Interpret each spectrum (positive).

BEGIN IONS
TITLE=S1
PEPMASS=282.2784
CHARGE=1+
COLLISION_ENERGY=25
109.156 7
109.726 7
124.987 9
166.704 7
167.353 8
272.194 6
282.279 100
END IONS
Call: Tentative composition C18H36NO+. A better scan would help confirm this. Retention time: 683 s.

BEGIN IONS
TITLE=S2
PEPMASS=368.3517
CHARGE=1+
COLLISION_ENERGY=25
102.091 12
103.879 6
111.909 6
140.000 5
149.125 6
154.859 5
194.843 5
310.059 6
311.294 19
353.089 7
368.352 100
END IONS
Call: Tentative composition C23H46NO2+. Retention time: 709 s.

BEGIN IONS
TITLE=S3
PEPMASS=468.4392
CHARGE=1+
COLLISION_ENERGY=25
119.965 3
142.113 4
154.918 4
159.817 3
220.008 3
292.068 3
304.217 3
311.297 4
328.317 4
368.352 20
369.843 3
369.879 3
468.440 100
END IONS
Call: The ion is C29H58NO3+. A better scan would help confirm this. Retention time: 711 s.

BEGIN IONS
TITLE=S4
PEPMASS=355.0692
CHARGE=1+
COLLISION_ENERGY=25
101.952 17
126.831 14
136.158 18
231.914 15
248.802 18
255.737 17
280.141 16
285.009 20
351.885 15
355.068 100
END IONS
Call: Likely inorganic or metal-containing ion. (p = 0.65). Retention time: 730 s.

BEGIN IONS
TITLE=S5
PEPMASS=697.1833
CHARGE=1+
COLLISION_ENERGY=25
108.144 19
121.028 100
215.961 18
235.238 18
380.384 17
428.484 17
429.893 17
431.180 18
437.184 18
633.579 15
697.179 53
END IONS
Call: Candidate ion formulas, none certain: C31H34N2NaO15+, score 0.36. Retention time: 754 s.

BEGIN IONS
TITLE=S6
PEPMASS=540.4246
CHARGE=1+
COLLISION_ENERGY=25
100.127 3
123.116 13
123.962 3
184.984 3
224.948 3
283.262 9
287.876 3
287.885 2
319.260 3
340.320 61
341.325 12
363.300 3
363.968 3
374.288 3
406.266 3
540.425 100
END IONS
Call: C31H58NO6+; most likely C31H57NO6 as [M+H]+. No structure assigned. Likely class: Fatty Acyls. (p = 0.77). Retention time: 777 s.
Fragment ions: 123.116 = C9H15+; 283.262 = C18H35O2+; 340.320 = C21H42NO2+; 374.288 = C20H40NO5+; 540.425 = C31H58NO6+ precursor
Possible structures for C31H57NO6 [M+H]+ (probability): CCCCCCCCCCCCCCCC(=O)OCCN1C(C)(C)CC(OC(=O)CCC(=O)O)CC1(C)C (in silico), p=0.23; not listed, p=0.77

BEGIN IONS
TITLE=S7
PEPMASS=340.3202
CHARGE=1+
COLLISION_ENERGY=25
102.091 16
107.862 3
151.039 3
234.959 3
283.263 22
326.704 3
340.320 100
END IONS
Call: The ion is C21H42NO2+. A better scan would help confirm this. Retention time: 778 s.

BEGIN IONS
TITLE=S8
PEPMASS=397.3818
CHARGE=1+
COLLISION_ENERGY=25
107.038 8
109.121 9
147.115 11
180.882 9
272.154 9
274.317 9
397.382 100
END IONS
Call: The ion is C29H49+. A better scan would help confirm this. Retention time: 872 s.

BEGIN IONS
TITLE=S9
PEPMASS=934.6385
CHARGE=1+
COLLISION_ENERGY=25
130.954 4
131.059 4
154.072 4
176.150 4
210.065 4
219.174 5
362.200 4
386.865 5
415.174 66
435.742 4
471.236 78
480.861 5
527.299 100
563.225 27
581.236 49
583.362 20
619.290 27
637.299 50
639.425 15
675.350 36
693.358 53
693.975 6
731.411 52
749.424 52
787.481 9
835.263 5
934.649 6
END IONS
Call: Tentative composition C56H88NO10+. (p = 0.81). Retention time: 888 s.
Fragment ions: 219.174 = C15H23O+; 415.174 = C23H27O7+; 471.236 = C27H35O7+; 527.299 = C31H43O7+; 581.236 = C32H37O10+; 583.362 = C38H49NO4+•; 637.299 = C36H45O10+; 639.425 = C42H57NO4+•; 693.358 = C40H53O10+; 749.424 = C44H61O10+

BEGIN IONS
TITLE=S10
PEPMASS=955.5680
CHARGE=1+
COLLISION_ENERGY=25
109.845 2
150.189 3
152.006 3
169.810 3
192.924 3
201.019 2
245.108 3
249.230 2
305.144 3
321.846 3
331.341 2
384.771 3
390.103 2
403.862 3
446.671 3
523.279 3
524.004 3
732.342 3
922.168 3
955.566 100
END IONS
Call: Tentative composition C56H84KO10+. This ion alone may not settle the call. Retention time: 889 s.

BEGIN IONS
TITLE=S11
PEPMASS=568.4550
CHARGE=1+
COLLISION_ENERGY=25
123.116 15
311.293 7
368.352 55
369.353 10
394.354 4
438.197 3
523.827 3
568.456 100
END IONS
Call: Tentative composition C33H62NO6+. Retention time: 896 s.

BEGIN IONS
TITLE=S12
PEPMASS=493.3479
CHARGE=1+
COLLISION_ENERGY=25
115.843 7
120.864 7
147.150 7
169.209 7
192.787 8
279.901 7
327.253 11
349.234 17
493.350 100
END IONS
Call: Tentative composition C27H50NaO6+. A better scan would help confirm this. Retention time: 918 s.

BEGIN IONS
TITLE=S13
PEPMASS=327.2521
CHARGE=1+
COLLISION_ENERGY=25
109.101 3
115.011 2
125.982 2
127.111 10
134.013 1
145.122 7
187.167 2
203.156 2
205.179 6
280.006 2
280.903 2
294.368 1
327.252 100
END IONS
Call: The ion is C19H35O4+. A better scan would help confirm this. (p = 0.97). Retention time: 920 s.
Fragment ions: 109.101 = C8H13+; 127.111 = C8H15O+; 145.122 = C8H17O2+; 187.167 = C11H23O2+; 205.179 = C11H25O3+; 327.252 = C19H35O4+ precursor

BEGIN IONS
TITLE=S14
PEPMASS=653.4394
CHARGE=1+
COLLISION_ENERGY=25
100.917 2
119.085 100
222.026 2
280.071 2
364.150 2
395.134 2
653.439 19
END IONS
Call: Candidate ion formulas, none certain: C40H61O7+, score 0.46. Retention time: 939 s.

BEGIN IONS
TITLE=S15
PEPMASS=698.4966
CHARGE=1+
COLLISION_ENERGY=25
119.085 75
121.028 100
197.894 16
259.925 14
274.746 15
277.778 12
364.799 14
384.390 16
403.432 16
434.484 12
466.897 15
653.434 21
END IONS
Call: Candidate ion formulas, none certain: C35H73NO10P+, score 0.21. Retention time: 940 s.

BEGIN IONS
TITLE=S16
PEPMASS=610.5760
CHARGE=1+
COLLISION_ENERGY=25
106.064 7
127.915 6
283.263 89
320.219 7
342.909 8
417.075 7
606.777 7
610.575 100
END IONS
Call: Tentative composition C38H76NO4+. A better scan would help confirm this. Retention time: 946 s.

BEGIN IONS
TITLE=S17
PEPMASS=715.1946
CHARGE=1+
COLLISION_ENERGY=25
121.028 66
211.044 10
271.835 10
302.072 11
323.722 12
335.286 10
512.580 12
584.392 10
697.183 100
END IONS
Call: Mass differences fit H2O to 697.183. Candidate ion formulas, none certain: C45H31O9+, score 0.64. Top candidate: [M+H]+ of C45H30O9. If C45H31O9+: fragment formulas: 697.183 C45H29O8+, 211.044 C6H11O8+, 121.028 C7H5O2+. Retention time: 971 s.

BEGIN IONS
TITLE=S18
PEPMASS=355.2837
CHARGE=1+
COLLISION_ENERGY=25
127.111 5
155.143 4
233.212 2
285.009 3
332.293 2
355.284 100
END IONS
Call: Tentative composition C21H39O4+. (p = 0.88). Retention time: 1002 s.
Fragment ions: 127.111 = C8H15O+; 155.143 = C10H19O+; 355.284 = C21H39O4+ precursor

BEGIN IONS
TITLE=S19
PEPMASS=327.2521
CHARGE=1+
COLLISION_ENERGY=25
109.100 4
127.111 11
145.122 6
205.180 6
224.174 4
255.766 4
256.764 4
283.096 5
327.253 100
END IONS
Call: The ion is C19H35O4+. A better scan would help confirm this. Retention time: 1003 s.

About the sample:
Organism or sample type: Hevea pauciflora
MS platform: Thermo LTQ XL
Method: positive mode, reversed phase C18
Material: latex
Run details: species: H. pauciflora; chromatography: Reversed phase; CERI L-column3 C18 Metal-Free column (100 x 2mm, 2µm); sample source: Latex
Data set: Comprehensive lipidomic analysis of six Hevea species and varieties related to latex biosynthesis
